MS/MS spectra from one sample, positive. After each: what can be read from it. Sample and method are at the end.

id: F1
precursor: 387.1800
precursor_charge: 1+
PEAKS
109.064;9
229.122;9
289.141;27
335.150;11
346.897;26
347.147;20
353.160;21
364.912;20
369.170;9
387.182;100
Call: Best ion formula, uncertain: C22H27O6+. (p = 0.64). tR 351 s.
Fragment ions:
- 387.182 precursor
- 369.170 C22H25O5+ loss of H2O
- 335.150 C18H23O6+ loss of C4H4
- 229.122 C15H17O2+ loss of C7H10O4
- 109.064 C7H9O+

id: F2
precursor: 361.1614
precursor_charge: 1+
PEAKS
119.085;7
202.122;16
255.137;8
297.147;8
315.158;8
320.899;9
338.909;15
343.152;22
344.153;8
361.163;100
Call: Best ion formula, uncertain: C18H26NaO6+. (p = 0.84). tR 362 s.
Fragment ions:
- 361.163 precursor
- 343.152 C18H24NaO5+ loss of H2O
- 315.158 C17H24NaO4+ loss of CH2O2
- 297.147 C17H22NaO3+ loss of CH2O2 + H2O
- 255.137 C17H19O2+ loss of CH7NaO4
- 119.085 C9H11+

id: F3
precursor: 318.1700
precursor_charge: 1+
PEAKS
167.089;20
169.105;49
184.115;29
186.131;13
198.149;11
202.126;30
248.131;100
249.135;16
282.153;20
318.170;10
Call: Unknown. tR 378 s.

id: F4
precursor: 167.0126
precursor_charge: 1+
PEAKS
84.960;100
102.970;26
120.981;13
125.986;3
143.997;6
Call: Likely inorganic or metal-containing ion. (p = 0.80). tR 369 s.

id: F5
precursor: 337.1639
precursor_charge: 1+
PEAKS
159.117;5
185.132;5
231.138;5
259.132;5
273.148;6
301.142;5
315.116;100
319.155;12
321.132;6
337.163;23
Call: Likely formula C18H24O6 ([M+H]+, ion C18H25O6+). Much of the strong signal is not assigned to this ion. tR 340 s.

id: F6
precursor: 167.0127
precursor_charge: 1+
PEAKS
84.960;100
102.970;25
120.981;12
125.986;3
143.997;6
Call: Likely inorganic or metal-containing ion. (p = 0.80). tR 341 s.

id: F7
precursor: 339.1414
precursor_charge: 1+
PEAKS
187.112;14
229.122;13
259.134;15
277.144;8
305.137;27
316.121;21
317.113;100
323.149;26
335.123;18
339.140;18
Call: Best ion formula, uncertain: C17H23O7+. This ion alone may not settle the call. tR 347 s.

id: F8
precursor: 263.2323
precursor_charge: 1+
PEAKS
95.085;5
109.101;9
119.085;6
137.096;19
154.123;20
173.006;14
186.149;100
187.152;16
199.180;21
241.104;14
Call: Ranked ion formulas (unconfirmed): C13H31N2O3+ (score 0.14, explains 51%). tR 351 s.

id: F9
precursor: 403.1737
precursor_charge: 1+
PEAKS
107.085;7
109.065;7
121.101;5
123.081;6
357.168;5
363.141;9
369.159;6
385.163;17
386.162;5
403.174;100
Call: Composition C22H27O7+; not identified further. A better scan would help confirm this. (p = 0.96). tR 359 s.
Fragment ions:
- 403.174 precursor
- 385.163 C22H25O6+ loss of H2O
- 123.081 C8H11O+
- 121.101 C9H13+
- 109.065 C7H9O+
- 107.085 C8H11+

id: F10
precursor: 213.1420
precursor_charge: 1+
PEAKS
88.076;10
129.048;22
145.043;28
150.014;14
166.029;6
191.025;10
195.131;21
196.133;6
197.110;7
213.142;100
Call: Neutral losses: H2O to 195.131. tR 351 s.

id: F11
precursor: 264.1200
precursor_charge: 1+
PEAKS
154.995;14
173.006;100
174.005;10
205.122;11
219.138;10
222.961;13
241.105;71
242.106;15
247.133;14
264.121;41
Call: Best ion formula, uncertain: C12H19NNaO4+. This ion alone may not settle the call. Much of the strong signal is not assigned to this ion. tR 374 s.

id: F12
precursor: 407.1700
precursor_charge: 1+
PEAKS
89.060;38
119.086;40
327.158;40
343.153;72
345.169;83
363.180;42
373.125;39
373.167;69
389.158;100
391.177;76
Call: Neutral losses: CO2 to 363.180. Ranked ion formulas (unconfirmed): C21H27O8+ (score 0.69, explains 85%). Top candidate: [M+H]+ of C21H26O8. If C21H27O8+: fragments: 389.158 C21H25O7+, 363.180 C20H27O6+, 345.169 C20H25O5+, 343.153 C20H23O5+, 327.158 C20H23O4+, 119.086 C9H11+, 89.060 C4H9O2+. tR 352 s.

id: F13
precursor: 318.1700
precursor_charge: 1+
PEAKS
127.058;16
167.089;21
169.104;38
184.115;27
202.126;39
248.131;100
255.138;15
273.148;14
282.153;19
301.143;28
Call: Neutral losses: NH3 to 301.143, CH3NO to 273.148. tR 367 s.

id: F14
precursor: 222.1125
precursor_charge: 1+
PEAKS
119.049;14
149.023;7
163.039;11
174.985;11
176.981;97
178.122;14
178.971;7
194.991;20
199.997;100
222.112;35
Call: Best ion formula, uncertain: C12H16NO3+. A better scan would help confirm this. Much of the strong signal is not assigned to this ion. tR 371 s.

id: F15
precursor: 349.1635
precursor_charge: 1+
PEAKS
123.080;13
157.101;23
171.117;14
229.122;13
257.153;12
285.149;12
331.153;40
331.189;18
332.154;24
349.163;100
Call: Likely formula C19H24O6 ([M+H]+, ion C19H25O6+). (p = 0.84). tR 373 s.
Candidates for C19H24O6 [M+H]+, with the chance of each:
- Eurycomalactone, CC1=CC(=O)C(O)C2(C)C1CC(=O)C1(C)C3C(=O)OC(C3C)C(O)C12 0.06
- CC(C)C1OC(=O)C=C2C3(C)CCC(O)C4(C)C(=O)OC(C34)C3OC213 0.04
- Abybetaomicin D, CC1CC(C)C(O)=C2C(=O)OC34CC(C)C5OC23C(CC4C5O)C1=O 0.03
- not listed 0.87
Fragment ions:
- 349.163 precursor
- 331.153 C19H23O5+ loss of H2O
- 285.149 C18H21O3+ loss of CH2O2 + H2O
- 257.153 C17H21O2+ loss of C2H4O4
- 229.122 C15H17O2+ loss of C4H8O4
- 171.117 C13H15+ loss of C6H10O6
- 157.101 C12H13+ loss of C7H12O6
- 123.080 C8H11O+

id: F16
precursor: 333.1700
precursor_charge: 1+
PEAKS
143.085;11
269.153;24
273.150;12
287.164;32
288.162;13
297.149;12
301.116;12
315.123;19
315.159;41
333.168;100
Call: Likely formula C19H24O5 ([M+H]+, ion C19H25O5+). (p = 0.71). tR 371 s.
Fragment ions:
- 333.168 precursor
- 315.159 C19H23O4+ loss of H2O
- 297.149 C19H21O3+ loss of 2 H2O
- 287.164 C18H23O3+ loss of CH2O2
- 273.150 C17H21O3+ loss of C2H4O2
- 269.153 C18H21O2+ loss of CH2O2 + H2O
- 143.085 C11H11+ loss of C8H14O5

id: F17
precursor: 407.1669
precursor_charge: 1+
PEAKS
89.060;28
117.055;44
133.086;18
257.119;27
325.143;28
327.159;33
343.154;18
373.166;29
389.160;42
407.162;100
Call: Low-mass fragments fit 117.055 C5H9O3+, 89.060 C4H9O2+. Commonly read as 89.060 (polyethylene glycol unit), though other structures fit. tR 341 s.

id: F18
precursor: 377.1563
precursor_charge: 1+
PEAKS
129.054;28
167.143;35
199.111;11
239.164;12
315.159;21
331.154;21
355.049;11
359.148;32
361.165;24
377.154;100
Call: Not annotated. tR 370 s.

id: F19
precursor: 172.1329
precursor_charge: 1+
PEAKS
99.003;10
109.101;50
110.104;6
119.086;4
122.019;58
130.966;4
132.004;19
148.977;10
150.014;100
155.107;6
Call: Likely formula C9H14O2 ([M+NH4]+, ion C9H18NO2+). Much of the strong signal is not assigned to this ion. tR 343 s.

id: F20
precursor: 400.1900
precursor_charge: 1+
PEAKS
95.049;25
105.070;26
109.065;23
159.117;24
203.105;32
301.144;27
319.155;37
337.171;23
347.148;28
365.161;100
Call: Low-mass fragments fit 159.117 C12H15+, 109.065 C7H9O+, 105.070 C8H9+, 95.049 C6H7O+. tR 368 s.

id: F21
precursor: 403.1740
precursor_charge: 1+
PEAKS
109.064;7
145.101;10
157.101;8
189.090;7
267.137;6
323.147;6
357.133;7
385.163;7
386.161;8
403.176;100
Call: Best ion formula, uncertain: C22H27O7+. A better scan would help confirm this. (p = 0.87). tR 345 s.
Fragment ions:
- 403.176 precursor
- 385.163 C22H25O6+ loss of H2O
- 357.133 C20H21O6+ loss of C2H6O
- 157.101 C12H13+
- 145.101 C11H13+
- 109.064 C7H9O+

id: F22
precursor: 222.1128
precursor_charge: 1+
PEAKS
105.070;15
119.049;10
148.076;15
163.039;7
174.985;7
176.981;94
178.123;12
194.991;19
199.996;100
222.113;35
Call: Composition C12H16NO3+; not identified further. A better scan would help confirm this. Much of the strong signal is not assigned to this ion. tR 349 s.

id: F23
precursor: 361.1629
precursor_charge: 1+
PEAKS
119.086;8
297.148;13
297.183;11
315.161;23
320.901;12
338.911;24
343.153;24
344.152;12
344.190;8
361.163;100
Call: Best ion formula, uncertain: C20H25O6+. (p = 0.76). tR 374 s.
Candidates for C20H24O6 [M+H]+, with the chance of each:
- Sculponeatin A, C=C1C(=O)C23CC1CC(O)C2C12COC4OCC(C)(CCC1OC3=O)C42 0.14
- not listed 0.86
Fragment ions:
- 361.163 precursor
- 343.153 C20H23O5+ loss of H2O
- 315.161 C19H23O4+ loss of CH2O2
- 297.148 C19H21O3+ loss of CH2O2 + H2O
- 119.086 C9H11+

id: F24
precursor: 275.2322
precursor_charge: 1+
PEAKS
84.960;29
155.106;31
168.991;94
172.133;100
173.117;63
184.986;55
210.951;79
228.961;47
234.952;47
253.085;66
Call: Low-mass fragments fit 172.133 C9H18NO2+. tR 377 s.

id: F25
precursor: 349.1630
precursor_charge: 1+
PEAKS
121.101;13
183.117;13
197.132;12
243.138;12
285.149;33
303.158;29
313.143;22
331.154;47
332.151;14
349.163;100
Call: Likely formula C19H24O6 ([M+H]+, ion C19H25O6+). (p = 0.80). tR 356 s.
Candidates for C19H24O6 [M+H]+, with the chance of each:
- CC(CO)C1OC(=O)C=C2C3(C)CCCC4(C)C(=O)OC(C43)C3OC213 0.06
- CC(C)C1OC(=O)C=C2C3(C)CCC(O)C4(C)C(=O)OC(C34)C3OC213 0.04
- Eurycomalactone, CC1=CC(=O)C(O)C2(C)C1CC(=O)C1(C)C3C(=O)OC(C3C)C(O)C12 0.04
- not listed 0.86
Fragment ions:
- 349.163 precursor
- 331.154 C19H23O5+ loss of H2O
- 313.143 C19H21O4+ loss of 2 H2O
- 303.158 C18H23O4+ loss of CH2O2
- 285.149 C18H21O3+ loss of CH2O2 + H2O
- 243.138 C16H19O2+ loss of C3H6O4
- 197.132 C15H17+ loss of C4H8O6
- 183.117 C14H15+ loss of C5H10O6
- 121.101 C9H13+

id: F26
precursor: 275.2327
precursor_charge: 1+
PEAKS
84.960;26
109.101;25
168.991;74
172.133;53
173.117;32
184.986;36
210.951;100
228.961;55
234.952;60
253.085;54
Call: Low-mass fragments fit 173.117 C9H17O3+, 172.133 C9H18NO2+. tR 365 s.

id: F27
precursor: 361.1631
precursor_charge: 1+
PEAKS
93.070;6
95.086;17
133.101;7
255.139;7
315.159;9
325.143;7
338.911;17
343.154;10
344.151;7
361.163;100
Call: Likely formula C20H24O6 ([M+H]+, ion C20H25O6+). (p = 0.85). tR 353 s.
Candidates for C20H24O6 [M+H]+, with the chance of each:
- Triptolide, CC(C)C12OC1C1OC13C1(C)CCC4=C(COC4=O)C1CC1OC13C2O 0.44
- CC(CO)C1CC2OC23C2(C)CCC4=C(COC4=O)C2CC2OC23C1=O 0.17
- C=C1CCC2C3(C)CCCC24C(OC3=O)OC(C2=CC(=O)OC2O)CC14 0.09
- CC(C)C12OC1CC1(O)C3(C)CCC4=C(COC4=O)C3CC3OC31C2=O 0.07
- not listed 0.23
Fragment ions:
- 361.163 precursor
- 343.154 C20H23O5+ loss of H2O
- 325.143 C20H21O4+ loss of 2 H2O
- 315.159 C19H23O4+ loss of CH2O2
- 255.139 C17H19O2+ loss of C3H6O4
- 133.101 C10H13+
- 95.086 C7H11+
- 93.070 C7H9+

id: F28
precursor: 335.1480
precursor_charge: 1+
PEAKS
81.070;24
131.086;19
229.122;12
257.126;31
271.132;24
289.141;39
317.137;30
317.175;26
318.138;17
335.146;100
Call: Neutral losses: H2O to 317.137, CH2O2 + H2O to 271.132. Low-mass fragments fit 131.086 C10H11+, 81.070 C6H9+. tR 342 s.

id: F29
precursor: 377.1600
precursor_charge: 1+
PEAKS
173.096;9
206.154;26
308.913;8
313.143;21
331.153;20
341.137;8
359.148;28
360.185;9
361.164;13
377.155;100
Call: Unknown. tR 344 s.

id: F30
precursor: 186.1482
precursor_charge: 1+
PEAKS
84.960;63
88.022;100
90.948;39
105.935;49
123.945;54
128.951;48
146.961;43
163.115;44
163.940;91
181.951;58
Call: Best ion formula, uncertain: C10H20NO2+. Much of the strong signal is not assigned to this ion. tR 353 s.

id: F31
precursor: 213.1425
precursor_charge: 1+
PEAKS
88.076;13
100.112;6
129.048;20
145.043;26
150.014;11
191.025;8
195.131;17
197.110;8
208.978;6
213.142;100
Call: Neutral losses: H2O to 195.131. Low-mass fragments fit 100.112 C6H14N+. tR 342 s.

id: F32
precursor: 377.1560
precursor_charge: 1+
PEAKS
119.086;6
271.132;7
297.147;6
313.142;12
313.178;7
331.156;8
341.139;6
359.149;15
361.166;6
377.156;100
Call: Best ion formula, uncertain: C18H26NaO7+. (p = 0.60). tR 357 s.
Fragment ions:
- 377.156 precursor
- 313.142 C17H22NaO4+ loss of CH2O2 + H2O
- 297.147 C17H22NaO3+ loss of CH4O4
- 271.132 C17H19O3+ loss of CH7NaO4
- 119.086 C9H11+

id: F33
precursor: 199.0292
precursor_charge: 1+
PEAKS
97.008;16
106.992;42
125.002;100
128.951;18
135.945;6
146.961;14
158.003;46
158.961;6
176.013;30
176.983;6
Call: Likely inorganic or metal-containing ion. A better scan would help confirm this. (p = 0.78). tR 340 s.

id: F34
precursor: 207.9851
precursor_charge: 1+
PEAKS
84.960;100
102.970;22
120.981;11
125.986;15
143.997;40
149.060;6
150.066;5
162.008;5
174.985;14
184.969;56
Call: Likely inorganic or metal-containing ion. (p = 0.80). tR 361 s.

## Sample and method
Source given for the study: environmental samples
Mass spectrometer: Q Exactive
Preparation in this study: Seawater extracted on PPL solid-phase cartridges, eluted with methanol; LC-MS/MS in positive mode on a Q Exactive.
Material: seawater dissolved organic matter
Extract: PPL solid-phase extraction
Method: positive mode
Project: Marine DOM Hawaii K-Bay Survey
MassIVE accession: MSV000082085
